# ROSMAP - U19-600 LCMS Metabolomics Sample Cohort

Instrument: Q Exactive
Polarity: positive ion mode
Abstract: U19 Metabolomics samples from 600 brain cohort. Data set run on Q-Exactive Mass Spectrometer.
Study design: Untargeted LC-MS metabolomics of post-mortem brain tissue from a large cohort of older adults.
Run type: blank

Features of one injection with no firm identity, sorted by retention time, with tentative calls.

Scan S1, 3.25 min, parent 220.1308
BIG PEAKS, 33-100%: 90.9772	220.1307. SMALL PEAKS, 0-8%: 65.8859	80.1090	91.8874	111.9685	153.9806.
Reads as inorganic or metal-containing ion.

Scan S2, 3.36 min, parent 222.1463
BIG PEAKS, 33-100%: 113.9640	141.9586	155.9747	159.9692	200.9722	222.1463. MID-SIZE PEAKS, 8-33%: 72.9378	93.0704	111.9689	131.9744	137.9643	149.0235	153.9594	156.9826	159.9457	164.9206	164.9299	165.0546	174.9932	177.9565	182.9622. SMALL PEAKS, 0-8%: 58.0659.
Ion formula C11H21NNaO2+; adduct and structure open. This ion alone may not settle the call. Much of the strong signal is not assigned to this ion.

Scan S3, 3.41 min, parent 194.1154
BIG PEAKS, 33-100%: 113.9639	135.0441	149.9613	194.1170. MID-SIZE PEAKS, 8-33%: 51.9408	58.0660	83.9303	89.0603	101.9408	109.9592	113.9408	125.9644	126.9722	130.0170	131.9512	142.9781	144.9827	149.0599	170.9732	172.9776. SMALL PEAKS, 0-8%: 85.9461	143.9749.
Reads as inorganic or metal-containing ion. A better scan would help confirm this.

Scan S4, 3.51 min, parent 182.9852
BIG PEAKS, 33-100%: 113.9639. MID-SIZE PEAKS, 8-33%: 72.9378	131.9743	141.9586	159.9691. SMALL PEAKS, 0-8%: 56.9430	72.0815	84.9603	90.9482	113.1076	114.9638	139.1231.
Reads as inorganic or metal-containing ion.

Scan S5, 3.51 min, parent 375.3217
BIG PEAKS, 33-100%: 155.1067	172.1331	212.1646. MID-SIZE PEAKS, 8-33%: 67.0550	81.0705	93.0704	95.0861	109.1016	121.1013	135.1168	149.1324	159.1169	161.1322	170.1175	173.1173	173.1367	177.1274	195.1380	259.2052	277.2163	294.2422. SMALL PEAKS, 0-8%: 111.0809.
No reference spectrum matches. Formula candidates: C20H43N2O4+ 0.40.

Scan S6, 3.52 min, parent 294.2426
BIG PEAKS, 33-100%: 67.0549 [C5H7+]	71.0862 [C5H11+]	80.9484	81.0705 [C6H9+]	90.9771	93.0703 [C7H9+]	95.0860 [C7H11+]	107.0859 [C8H11+]	121.1015 [C9H13+]	135.1167 [C10H15+]	151.1118 [C10H15O+]	158.9639	161.1324 [C12H17+]	170.1175 [C9H16NO2+]	277.2156. MID-SIZE PEAKS, 8-33%: 69.0706 [C5H9+]	79.0549 [C6H7+]	85.1018 [C6H13+]	99.0809 [C6H11O+]	109.1016 [C8H13+]	133.1012 [C10H13+]	278.2200.
Best ion formula, uncertain: C18H32NO2+.

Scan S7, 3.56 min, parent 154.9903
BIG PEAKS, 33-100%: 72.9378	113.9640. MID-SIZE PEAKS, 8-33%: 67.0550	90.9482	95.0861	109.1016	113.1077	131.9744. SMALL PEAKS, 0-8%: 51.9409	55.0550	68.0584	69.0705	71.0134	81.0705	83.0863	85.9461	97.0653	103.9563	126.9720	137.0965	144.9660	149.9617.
Probably not a sample metabolite as such: iron adduct ion, FeC4H7N2O+.

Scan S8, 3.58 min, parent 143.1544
BIG PEAKS, 33-100%: 84.9603	100.1125 [C6H14N+ loss of C2H5N]	114.1154. MID-SIZE PEAKS, 8-33%: 72.0815 [C4H10N+ loss of C4H9N]	79.0185	85.0766 [C4H9N2+ loss of C4H10]	120.0238	121.9664	122.0195	143.1543 [C8H19N2+ precursor]. SMALL PEAKS, 0-8%: 58.0659 [C3H8N+ loss of C5H11N]	70.0133	86.0970 [C5H12N+ loss of C3H7N]	88.0238	97.0081	98.0969 [C6H12N+ loss of C2H7N]	101.1159	102.0133	102.9707	103.9560	113.1076 [C6H13N2+ loss of C2H6]	115.1188.
Ion C8H19N2+, likely [M+H]+ of C8H18N2; structure open.
